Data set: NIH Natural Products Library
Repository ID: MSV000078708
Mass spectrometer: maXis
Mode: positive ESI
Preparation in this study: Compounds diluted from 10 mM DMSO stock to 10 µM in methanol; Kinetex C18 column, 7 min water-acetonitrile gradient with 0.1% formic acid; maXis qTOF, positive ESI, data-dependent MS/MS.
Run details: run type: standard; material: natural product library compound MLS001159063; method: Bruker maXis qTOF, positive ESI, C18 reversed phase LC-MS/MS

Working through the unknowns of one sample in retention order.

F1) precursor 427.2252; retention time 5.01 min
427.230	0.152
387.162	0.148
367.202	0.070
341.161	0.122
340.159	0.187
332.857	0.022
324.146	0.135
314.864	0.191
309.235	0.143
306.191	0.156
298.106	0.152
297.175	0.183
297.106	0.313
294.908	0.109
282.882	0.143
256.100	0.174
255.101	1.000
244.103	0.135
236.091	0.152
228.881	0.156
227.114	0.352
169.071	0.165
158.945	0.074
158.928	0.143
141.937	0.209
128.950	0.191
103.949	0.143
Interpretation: [M+H]+ of C24H30N2O5; a weak lead is Cc1oc2c(C)c3oc(=O)c(CCC(=O)NCCN4CCOCC4)c(C)c3cc2c1C or something close to it. Likely class: Coumarins and derivatives.
Peak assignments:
m/z 236.091 C12H14NO4+
m/z 255.101 C16H15O3+
m/z 256.100 C15H14NO3+
m/z 298.106 C17H16NO4+
m/z 309.235 C21H29N2+
m/z 367.202 C22H27N2O3+ loss of C2H4O2
Ranked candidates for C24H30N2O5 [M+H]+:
Cc1oc2c(C)c3oc(=O)c(CCC(=O)NCCN4CCOCC4)c(C)c3cc2c1C 0.35
Cc1oc2c(c(C)cc3oc(=O)c(CC(=O)NCCCN4CCOCC4)c(C)c32)c1C 0.03
not listed 0.62

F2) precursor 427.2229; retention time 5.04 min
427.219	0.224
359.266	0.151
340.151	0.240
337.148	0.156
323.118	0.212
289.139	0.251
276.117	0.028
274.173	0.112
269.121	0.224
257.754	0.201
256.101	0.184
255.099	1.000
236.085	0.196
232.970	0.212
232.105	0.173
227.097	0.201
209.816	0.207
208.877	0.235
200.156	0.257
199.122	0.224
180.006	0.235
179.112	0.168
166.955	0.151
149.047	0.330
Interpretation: [M+H]+ of C24H30N2O5; a weak lead is Cc1oc2c(C)c3oc(=O)c(CCC(=O)NCCN4CCOCC4)c(C)c3cc2c1C or something close to it.
Peak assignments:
m/z 199.122 C13H15N2+
m/z 269.121 C17H17O3+
m/z 427.219 C24H31N2O5+ precursor
Ranked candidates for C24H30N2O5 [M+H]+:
Cc1oc2c(C)c3oc(=O)c(CCC(=O)NCCN4CCOCC4)c(C)c3cc2c1C 0.38
Cc1oc2c(c(C)cc3oc(=O)c(CC(=O)NCCCN4CCOCC4)c(C)c32)c1C 0.05
not listed 0.57

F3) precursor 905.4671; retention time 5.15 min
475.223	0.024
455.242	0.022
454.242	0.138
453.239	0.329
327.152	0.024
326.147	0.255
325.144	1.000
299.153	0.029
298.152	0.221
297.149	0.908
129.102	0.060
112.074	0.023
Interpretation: Tentative composition C52H65N4O10+. Another ion of the same compound would help confirm this.
Peak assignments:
m/z 129.102 C6H13N2O+
m/z 297.149 C19H21O3+
